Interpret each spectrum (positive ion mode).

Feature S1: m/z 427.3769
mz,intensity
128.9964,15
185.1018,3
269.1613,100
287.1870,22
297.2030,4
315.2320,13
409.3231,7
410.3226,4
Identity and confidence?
Ion formula C26H51O4+; adduct and structure open. A better scan would help confirm this. Some main peaks are unassigned, so the spectrum may be mixed. Retention time: 78.2 min.

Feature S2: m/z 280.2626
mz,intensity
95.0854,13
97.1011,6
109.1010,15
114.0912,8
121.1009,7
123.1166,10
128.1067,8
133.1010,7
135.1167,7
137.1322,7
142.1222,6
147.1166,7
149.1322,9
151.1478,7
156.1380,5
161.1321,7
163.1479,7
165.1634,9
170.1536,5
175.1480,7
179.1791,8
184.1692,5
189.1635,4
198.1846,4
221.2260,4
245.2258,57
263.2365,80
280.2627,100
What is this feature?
Ion C18H34NO+, likely [M+H]+ of C18H33NO; structure open. Likely class: Fatty Acyls. Retention time: 78.4 min.
Peak formulas, by exact mass: 95.0854 C7H11+ | 97.1011 C7H13+ | 109.1010 C8H13+ | 114.0912 C6H12NO+ | 121.1009 C9H13+ | 123.1166 C9H15+ | 128.1067 C7H14NO+ | 133.1010 C10H13+ | 135.1167 C10H15+ | 137.1322 C10H17+ | 142.1222 C8H16NO+ | 147.1166 C11H15+ | 149.1322 C11H17+ | 151.1478 C11H19+ | 156.1380 C9H18NO+ | 163.1479 C12H19+ | 165.1634 C12H21+ | 170.1536 C10H20NO+ | 179.1791 C13H23+ | 184.1692 C11H22NO+ (loss of C7H12) | 198.1846 C12H24NO+ (loss of C6H10) | 221.2260 C16H29+ (loss of C2H5NO) | 245.2258 C18H29+ (loss of H2O + NH3) | 263.2365 C18H31O+ (loss of NH3) | 280.2627 C18H34NO+ (precursor)

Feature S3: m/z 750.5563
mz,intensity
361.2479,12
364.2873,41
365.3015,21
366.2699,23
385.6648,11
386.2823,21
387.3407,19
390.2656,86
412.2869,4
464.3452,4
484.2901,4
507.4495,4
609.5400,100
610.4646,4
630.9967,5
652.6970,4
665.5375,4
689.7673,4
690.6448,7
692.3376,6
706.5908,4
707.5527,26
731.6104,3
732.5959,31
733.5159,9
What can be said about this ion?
Neutral losses: HNCO to 707.5527, C2H8NO4P to 609.5400. No confident formula. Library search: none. Retention time: 78.7 min.

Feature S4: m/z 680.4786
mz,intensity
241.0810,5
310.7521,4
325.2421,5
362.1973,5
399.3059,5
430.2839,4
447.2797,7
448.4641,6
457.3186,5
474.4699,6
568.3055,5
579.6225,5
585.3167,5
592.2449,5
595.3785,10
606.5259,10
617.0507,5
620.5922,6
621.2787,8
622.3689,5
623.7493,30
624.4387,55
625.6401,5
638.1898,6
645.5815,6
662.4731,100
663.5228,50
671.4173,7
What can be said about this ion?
Tentative composition C42H67NO4P+. This ion alone may not settle the call. Retention time: 78.8 min.

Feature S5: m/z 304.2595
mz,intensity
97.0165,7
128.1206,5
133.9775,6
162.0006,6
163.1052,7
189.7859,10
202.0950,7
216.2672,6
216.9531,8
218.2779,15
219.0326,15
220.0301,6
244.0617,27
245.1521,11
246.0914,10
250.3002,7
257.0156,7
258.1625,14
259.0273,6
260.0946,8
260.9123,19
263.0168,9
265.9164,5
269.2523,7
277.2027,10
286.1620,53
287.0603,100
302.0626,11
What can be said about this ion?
Ion formula C18H35NNaO+; adduct and structure open. This ion alone may not settle the call. Some main peaks are unassigned, so the spectrum may be mixed. Retention time: 79.7 min.

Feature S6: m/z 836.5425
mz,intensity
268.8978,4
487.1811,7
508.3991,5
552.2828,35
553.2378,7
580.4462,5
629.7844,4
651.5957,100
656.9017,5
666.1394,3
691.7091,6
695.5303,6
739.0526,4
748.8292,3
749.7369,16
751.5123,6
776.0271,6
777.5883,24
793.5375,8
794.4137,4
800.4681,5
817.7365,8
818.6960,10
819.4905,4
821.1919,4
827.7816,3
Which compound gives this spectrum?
Tentatively the lipid PS 40:6 (C46H78NO10P, [M+H]+). A better scan would help confirm this. Retention time: 81.0 min.
Peak formulas, by exact mass: 508.3991 C30H54NO5+ | 552.2828 C29H45O8P+• | 651.5957 C44H77NO2+• | 793.5375 C45H78O9P+ (loss of HNCO)

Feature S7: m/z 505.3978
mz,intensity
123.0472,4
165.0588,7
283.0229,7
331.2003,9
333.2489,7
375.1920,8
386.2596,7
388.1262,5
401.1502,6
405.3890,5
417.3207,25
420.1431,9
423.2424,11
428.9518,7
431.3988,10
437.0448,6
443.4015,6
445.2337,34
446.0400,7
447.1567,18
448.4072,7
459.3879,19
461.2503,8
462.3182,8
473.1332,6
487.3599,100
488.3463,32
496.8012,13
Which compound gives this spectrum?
Tentative composition C30H53N2O4+. A better scan would help confirm this. Some main peaks are unassigned, so the spectrum may be mixed. Retention time: 83.4 min.

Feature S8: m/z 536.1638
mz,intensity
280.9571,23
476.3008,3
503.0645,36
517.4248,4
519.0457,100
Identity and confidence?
Likely siloxane background ion. A better scan would help confirm this. Retention time: 85.3 min.

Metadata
Source: Mus musculus
Instrument: LTQ Orbitrap Velos
Run details: strain: C57BL/6J; method: LC-MS/MS lipidomics, positive mode, C18 150 mm; treatment: mock (PBS); time: 1 days; material: brain cortex; extract: MPLEx chloroform/methanol, lipid phase
Title: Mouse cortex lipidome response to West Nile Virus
